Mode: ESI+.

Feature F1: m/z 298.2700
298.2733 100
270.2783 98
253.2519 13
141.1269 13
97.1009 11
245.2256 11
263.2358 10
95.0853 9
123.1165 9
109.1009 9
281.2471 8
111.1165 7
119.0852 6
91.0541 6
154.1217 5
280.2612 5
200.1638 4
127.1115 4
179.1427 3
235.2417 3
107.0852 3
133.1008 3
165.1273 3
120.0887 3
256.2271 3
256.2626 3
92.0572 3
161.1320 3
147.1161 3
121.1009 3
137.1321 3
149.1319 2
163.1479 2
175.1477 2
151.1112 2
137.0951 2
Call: Low-mass fragments fit 97.1009 C7H13+, 95.0853 C7H11+, 91.0541 C7H7+. It comes off at 16.5 min.

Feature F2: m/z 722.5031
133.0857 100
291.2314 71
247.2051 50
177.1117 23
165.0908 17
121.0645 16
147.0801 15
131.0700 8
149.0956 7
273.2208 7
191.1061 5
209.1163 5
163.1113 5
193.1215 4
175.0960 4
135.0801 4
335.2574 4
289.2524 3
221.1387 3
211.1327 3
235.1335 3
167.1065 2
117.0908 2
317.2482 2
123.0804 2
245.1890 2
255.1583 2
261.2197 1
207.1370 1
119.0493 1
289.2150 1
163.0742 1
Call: Tentatively CCCCCCCCCc1ccc(OCCOCCOCCOCCOCCOCCOCCOCCOCCOCCOCCO)cc1 or a related isomer (C37H68O12, [M+NH4]+). Class: Phenol ethers. It comes off at 16.6 min.
Possible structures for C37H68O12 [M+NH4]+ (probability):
0.39 CCCCCCCCCc1ccc(OCCOCCOCCOCCOCCOCCOCCOCCOCCOCCOCCO)cc1
0.05 CCCCCCC(C)(C)c1ccc(OCCOCCOCCOCCOCCOCCOCCOCCOCCOCCOCCO)cc1
0.05 CCC(C)CCC(CC)c1ccc(OCCOCCOCCOCCOCCOCCOCCOCCOCCOCCOCCO)cc1
0.04 CCCCCC(C)(CC)c1ccc(OCCOCCOCCOCCOCCOCCOCCOCCOCCOCCOCCO)cc1
0.47 something else
Annotated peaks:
121.0645 C8H9O+
131.0700 C6H11O3+
133.0857 C6H13O3+
135.0801 C9H11O+
147.0801 C10H11O+
149.0956 C10H13O+
163.1113 C11H15O+
165.0908 C10H13O2+
175.0960 C8H15O4+
177.1117 C8H17O4+
191.1061 C12H15O2+
193.1215 C12H17O2+
209.1163 C12H17O3+
247.2051 C17H27O+
273.2208 C19H29O+
291.2314 C19H31O2+

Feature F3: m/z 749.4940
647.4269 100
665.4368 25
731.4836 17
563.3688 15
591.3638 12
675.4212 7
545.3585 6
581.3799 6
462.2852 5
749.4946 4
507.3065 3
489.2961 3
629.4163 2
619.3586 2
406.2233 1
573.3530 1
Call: Neutral losses: H2O to 731.4836. Tentative formulas, best first: C46H69O8+, score 0.58; C44H70NaO8+, score 0.24; C41H69N2O10+, score 0.15. If right, neutral C46H68O8, [M+H]+. Under C46H69O8+: peaks explained: 731.4836 C46H67O7+, 675.4212 C42H59O7+, 665.4368 C41H61O7+, 647.4269 C41H59O6+, 591.3638 C37H51O6+, 581.3799 C36H53O6+, 563.3688 C36H51O5+, 545.3585 C36H49O4+. It comes off at 16.6 min.

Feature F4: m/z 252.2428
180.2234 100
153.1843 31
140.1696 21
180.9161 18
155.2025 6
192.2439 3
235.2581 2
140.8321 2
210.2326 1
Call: Composition C15H30N3+; not identified further. This scan alone may not settle the call. Some main peaks are unassigned, so the spectrum may be mixed. It comes off at 16.6 min.

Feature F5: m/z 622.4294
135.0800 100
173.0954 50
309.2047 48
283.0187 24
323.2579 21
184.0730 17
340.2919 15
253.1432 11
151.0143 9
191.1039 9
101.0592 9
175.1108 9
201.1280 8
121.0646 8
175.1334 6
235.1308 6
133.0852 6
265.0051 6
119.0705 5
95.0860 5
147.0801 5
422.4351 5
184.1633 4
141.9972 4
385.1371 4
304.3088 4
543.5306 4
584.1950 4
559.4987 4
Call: Ion C35H60NO8+, likely [M+NH4]+ of C35H56O8; structure open. Class: Benzene and substituted derivatives. It comes off at 16.7 min.
Annotated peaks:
95.0860 C7H11+
101.0592 C5H9O2+
119.0705 C5H11O3+
121.0646 C8H9O+
135.0800 C9H11O+
147.0801 C10H11O+
173.0954 C12H13O+
175.1108 C12H15O+
175.1334 C9H19O3+
184.0730 C9H12O4+•
201.1280 C14H17O+
253.1432 C14H21O4+
309.2047 C18H29O4+
323.2579 C20H35O3+
422.4351 C28H56NO+

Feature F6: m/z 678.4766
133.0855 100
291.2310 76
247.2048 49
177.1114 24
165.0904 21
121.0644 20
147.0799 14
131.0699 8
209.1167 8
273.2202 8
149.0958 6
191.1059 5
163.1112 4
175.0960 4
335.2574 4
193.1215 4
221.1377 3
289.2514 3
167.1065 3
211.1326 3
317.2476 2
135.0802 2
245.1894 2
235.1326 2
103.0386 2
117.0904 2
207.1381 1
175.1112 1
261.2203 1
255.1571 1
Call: Tentatively CCCCCCCCCc1ccc(OCCOCCOCCOCCOCCOCCOCCOCCOCCOCCO)cc1 or a related isomer (C35H64O11, [M+NH4]+). Class: Phenol ethers. It comes off at 16.7 min.
Possible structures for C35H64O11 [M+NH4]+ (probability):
0.34 CCCCCCCCCc1ccc(OCCOCCOCCOCCOCCOCCOCCOCCOCCOCCO)cc1
0.06 CC(C)CC(C)CC(C)c1ccc(OCCOCCOCCOCCOCCOCCOCCOCCOCCOCCO)cc1
0.06 CCC(C)CCC(CC)c1ccc(OCCOCCOCCOCCOCCOCCOCCOCCOCCOCCO)cc1
0.04 CCCCCCC(C)(C)c1ccc(OCCOCCOCCOCCOCCOCCOCCOCCOCCOCCO)cc1
0.03 CC(C)CCCCCCc1ccc(OCCOCCOCCOCCOCCOCCOCCOCCOCCOCCO)cc1
0.47 something else
Annotated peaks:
121.0644 C8H9O+
131.0699 C6H11O3+
133.0855 C6H13O3+
147.0799 C10H11O+
149.0958 C10H13O+
163.1112 C11H15O+
165.0904 C10H13O2+
175.0960 C8H15O4+
177.1114 C8H17O4+
191.1059 C12H15O2+
209.1167 C12H17O3+
247.2048 C17H27O+
273.2202 C19H29O+
291.2310 C19H31O2+

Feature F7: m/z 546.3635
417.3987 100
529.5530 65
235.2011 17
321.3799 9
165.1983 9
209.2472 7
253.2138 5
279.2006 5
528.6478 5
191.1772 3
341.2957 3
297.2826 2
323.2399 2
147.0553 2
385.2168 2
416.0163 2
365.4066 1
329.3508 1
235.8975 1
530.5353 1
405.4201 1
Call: Composition C28H52NO9+; not identified further. This scan alone may not settle the call. Some main peaks are unassigned, so the spectrum may be mixed. It comes off at 16.8 min.

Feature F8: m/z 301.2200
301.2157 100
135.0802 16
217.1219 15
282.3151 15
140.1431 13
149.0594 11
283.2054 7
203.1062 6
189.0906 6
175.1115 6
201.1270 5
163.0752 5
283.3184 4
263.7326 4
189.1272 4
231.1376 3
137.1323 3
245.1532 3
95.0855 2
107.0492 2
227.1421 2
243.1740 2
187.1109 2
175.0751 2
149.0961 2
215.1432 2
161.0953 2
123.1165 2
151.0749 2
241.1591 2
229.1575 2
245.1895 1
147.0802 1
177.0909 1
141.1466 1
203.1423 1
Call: Low-mass fragments fit 137.1323 C10H17+, 123.1165 C9H15+, 95.0855 C7H11+. It comes off at 16.9 min.

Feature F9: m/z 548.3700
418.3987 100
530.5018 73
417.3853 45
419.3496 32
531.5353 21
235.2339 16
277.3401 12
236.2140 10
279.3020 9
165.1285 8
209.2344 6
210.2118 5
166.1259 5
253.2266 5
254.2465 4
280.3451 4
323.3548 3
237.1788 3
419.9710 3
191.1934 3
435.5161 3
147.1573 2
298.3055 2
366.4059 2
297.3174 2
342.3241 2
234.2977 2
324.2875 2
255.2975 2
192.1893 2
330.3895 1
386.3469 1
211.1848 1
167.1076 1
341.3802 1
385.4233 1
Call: Ion formula probably C28H55NO7P+. This scan alone may not settle the call. It comes off at 16.9 min.

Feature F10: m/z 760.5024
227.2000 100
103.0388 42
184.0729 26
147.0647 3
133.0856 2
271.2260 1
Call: Tentatively CCCCCCCCCCCC(=O)OCCOCCOCCOCCOCCOCCOCCOCCOCCOCCOCCOCC(=O)O or a related isomer (C36H70O15, [M+NH4]+). It comes off at 16.9 min.
Possible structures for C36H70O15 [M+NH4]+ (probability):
0.57 CCCCCCCCCCCC(=O)OCCOCCOCCOCCOCCOCCOCCOCCOCCOCCOCCOCC(=O)O
0.43 something else
Annotated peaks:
103.0388 C4H7O3+
184.0729 C9H12O4+•
227.2000 C14H27O2+

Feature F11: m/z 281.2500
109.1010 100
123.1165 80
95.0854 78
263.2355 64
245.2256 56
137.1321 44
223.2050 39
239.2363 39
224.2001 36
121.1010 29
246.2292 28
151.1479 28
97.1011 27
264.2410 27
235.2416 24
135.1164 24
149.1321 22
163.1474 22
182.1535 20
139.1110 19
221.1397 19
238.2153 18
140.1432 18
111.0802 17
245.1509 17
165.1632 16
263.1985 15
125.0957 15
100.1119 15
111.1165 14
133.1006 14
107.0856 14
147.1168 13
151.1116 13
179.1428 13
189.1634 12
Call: Unknown. It comes off at 17.0 min.

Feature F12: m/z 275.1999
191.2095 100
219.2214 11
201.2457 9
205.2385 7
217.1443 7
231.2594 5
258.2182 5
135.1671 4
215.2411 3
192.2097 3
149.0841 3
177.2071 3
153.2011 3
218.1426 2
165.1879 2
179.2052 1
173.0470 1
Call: Ion formula probably C18H27O2+. This scan alone may not settle the call. Some main peaks are unassigned, so the spectrum may be mixed. It comes off at 17.1 min.

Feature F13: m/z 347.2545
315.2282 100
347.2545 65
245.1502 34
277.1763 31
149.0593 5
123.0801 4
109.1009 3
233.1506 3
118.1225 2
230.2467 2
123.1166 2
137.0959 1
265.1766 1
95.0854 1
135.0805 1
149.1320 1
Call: Neutral losses: CH4O to 315.2282. Tentative formulas, best first: C17H35N2O5+, score 0.17. It comes off at 17.1 min.

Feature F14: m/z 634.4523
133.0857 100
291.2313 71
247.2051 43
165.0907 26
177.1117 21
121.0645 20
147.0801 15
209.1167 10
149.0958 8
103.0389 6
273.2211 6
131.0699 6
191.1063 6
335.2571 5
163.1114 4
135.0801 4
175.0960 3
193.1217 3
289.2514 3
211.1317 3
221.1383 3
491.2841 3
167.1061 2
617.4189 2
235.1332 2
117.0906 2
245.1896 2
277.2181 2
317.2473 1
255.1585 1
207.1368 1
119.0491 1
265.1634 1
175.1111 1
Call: [M+NH4]+ of C33H60O10; best candidate, uncertain: Nonoxynol-9, CCCCCCCCCc1ccc(OCCOCCOCCOCCOCCOCCOCCOCCOCCO)cc1. Class: Phenol ethers. It comes off at 17.1 min.
Possible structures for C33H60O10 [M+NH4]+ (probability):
0.66 Nonoxynol-9, CCCCCCCCCc1ccc(OCCOCCOCCOCCOCCOCCOCCOCCOCCO)cc1
0.06 CCC(C)CC(C)(CC)c1ccc(OCCOCCOCCOCCOCCOCCOCCOCCOCCO)cc1
0.05 CCC(C)CCC(CC)c1ccc(OCCOCCOCCOCCOCCOCCOCCOCCOCCO)cc1
0.04 CCCCCCC(C)(C)c1ccc(OCCOCCOCCOCCOCCOCCOCCOCCOCCO)cc1
0.19 something else
Annotated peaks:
103.0389 C4H7O3+
121.0645 C8H9O+
131.0699 C6H11O3+
133.0857 C6H13O3+
147.0801 C10H11O+
149.0958 C10H13O+
163.1114 C11H15O+
165.0907 C10H13O2+
177.1117 C8H17O4+
191.1063 C12H15O2+
209.1167 C12H17O3+
247.2051 C17H27O+
273.2211 C19H29O+
291.2313 C19H31O2+
335.2571 C21H35O3+

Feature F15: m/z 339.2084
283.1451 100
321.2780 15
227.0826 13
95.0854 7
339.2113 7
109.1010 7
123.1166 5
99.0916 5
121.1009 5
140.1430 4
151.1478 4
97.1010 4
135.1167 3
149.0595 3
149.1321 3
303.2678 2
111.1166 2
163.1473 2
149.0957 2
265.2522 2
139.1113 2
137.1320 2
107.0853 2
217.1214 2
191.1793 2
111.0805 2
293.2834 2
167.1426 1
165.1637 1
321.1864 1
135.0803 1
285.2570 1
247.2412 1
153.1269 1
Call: Neutral losses: C4H8 to 283.1451. Low-mass fragments fit 123.1166 C9H15+, 109.1010 C8H13+, 99.0916 C5H11N2+, 95.0854 C7H11+. It comes off at 17.1 min.

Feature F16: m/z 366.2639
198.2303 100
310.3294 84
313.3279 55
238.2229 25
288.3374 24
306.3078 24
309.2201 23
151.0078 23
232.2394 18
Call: Ion formula probably C21H36NO4+. This scan alone may not settle the call. Some main peaks are unassigned, so the spectrum may be mixed. It comes off at 17.1 min.

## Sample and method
Organism or sample type: Homo sapiens
Instrument: LTQ Orbitrap Velos
Sample metadata: time: 12 h; material: primary human airway epithelial cells; treatment: icMERS-CoV infection; method: lipidomics LC-MS/MS positive mode, HSS T3 column, LTQ Orbitrap Velos
Dataset: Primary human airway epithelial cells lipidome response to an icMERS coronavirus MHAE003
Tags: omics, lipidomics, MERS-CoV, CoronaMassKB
